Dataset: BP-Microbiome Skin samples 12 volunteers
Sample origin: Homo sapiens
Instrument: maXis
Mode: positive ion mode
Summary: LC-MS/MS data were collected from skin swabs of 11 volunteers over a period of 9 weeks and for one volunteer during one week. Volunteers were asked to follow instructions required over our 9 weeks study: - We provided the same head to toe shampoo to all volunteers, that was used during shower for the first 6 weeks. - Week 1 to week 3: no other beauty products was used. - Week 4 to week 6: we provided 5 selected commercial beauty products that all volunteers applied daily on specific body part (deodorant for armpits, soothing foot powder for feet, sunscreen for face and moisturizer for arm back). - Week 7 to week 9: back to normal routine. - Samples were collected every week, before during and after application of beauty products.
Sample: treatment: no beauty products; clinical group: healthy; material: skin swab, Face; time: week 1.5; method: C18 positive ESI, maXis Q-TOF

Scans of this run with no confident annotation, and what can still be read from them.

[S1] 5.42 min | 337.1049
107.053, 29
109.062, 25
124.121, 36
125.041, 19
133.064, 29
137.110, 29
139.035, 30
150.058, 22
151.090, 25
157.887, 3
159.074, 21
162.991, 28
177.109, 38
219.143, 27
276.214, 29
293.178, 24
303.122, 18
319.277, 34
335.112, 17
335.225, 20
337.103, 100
Ion formula probably C18H18NaO5+. This ion alone may not settle the call. Some main peaks are unassigned, so the spectrum may be mixed.

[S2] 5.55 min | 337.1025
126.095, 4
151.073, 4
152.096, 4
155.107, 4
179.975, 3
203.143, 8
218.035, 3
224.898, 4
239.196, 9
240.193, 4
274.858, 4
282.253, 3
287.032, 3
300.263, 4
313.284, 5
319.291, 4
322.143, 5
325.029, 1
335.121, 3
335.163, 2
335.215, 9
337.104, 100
Ion formula C18H18NaO5+; adduct and structure open. This ion alone may not settle the call.

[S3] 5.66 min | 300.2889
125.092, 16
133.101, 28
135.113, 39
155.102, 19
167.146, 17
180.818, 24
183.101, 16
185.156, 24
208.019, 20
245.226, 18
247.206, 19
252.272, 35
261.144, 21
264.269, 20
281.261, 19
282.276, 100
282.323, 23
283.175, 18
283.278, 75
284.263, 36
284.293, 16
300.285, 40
Ion formula C18H38NO2+; adduct and structure open. Some main peaks are unassigned, so the spectrum may be mixed.

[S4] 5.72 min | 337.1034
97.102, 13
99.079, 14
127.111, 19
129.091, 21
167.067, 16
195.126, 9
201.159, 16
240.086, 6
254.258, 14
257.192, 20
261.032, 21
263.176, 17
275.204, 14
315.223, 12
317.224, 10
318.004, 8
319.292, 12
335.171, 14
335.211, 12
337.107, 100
Ion formula probably C18H18NaO5+. This ion alone may not settle the call.

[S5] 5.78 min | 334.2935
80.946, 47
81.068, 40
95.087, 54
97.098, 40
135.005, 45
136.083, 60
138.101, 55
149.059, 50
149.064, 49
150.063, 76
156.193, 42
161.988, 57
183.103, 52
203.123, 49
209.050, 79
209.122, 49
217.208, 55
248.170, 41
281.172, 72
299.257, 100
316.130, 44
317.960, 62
Ion formula probably C18H40NO4+. This scan alone may not settle the call. Some main peaks are unassigned, so the spectrum may be mixed.

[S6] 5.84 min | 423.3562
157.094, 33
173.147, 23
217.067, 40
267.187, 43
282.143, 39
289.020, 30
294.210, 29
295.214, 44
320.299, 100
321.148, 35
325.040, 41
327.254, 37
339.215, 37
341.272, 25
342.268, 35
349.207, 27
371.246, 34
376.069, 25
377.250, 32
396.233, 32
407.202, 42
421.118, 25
Ion formula probably C25H47N2O3+. This scan alone may not settle the call. Some main peaks are unassigned, so the spectrum may be mixed.

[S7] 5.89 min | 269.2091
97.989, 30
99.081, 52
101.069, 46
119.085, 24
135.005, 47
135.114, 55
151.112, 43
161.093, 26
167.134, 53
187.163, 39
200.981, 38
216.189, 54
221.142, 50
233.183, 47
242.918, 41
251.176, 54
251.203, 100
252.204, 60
Ion formula C16H29O3+; adduct and structure open. This scan alone may not settle the call. Some main peaks are unassigned, so the spectrum may be mixed.

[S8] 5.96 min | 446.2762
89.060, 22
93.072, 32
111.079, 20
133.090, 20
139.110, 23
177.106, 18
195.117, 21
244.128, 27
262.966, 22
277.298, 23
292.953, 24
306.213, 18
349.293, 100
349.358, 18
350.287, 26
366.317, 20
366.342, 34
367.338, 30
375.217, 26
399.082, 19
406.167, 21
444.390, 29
Ion formula probably C19H44NO8S+. This scan alone may not settle the call. Some main peaks are unassigned, so the spectrum may be mixed.

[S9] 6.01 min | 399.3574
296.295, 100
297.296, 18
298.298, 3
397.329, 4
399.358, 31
[M+H]+ of C23H46N2O3; probably pendecamaine, CCCCCCCCCCCCCCCC(=O)NCCC[N+](C)(C)CC(=O)[O-] or a near isomer. Confidence 0.77.
Peak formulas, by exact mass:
  296.295: C19H38NO+
  399.358: precursor
Candidates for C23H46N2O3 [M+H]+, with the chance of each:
  pendecamaine, CCCCCCCCCCCCCCCC(=O)NCCC[N+](C)(C)CC(=O)[O-], p=0.77
  none of these, p=0.23

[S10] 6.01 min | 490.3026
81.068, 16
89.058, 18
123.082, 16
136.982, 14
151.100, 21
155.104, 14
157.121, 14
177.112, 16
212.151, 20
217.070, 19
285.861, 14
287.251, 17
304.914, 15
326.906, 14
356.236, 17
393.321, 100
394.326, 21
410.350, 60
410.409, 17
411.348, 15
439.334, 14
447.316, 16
Ion formula C21H48NO9S+; adduct and structure open. This scan alone may not settle the call.

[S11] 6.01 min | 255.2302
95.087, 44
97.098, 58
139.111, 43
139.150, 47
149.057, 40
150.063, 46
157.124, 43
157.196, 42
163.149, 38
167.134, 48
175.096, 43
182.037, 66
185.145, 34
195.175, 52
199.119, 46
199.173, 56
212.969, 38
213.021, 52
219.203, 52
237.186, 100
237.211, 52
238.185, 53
Ion formula probably C16H31O2+. This scan alone may not settle the call. Some main peaks are unassigned, so the spectrum may be mixed.

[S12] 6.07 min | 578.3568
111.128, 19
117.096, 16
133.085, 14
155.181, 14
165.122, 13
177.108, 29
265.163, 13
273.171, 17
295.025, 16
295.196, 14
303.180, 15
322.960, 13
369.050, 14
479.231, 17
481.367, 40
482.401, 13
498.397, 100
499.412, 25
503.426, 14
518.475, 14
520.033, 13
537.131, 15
Ion formula probably C25H56NO11S+. This scan alone may not settle the call.

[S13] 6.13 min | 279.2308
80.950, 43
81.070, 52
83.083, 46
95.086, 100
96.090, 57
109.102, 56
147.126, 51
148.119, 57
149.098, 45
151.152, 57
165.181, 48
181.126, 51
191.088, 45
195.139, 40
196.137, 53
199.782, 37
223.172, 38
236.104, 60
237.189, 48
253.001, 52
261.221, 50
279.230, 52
Ion formula probably C18H31O2+. Some main peaks are unassigned, so the spectrum may be mixed.

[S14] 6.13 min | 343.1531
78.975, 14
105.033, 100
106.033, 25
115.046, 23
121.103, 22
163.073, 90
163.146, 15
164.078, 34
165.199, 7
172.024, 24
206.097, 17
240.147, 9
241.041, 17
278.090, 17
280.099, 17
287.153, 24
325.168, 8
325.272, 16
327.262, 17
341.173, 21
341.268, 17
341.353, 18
[M+H]+ of C20H22O5; probably Di(propylene glycol) dibenzoate, CC(COCC(C)OC(=O)c1ccccc1)OC(=O)c1ccccc1 or a near isomer. Some main peaks are unassigned, so the spectrum may be mixed.

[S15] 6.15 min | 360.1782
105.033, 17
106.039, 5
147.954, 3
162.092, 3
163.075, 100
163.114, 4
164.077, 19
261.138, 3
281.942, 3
Ion formula C20H26NO5+; adduct and structure open. This scan alone may not settle the call. Confidence 0.91.
Peak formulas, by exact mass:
  105.033: C7H5O+
  163.075: C10H11O2+
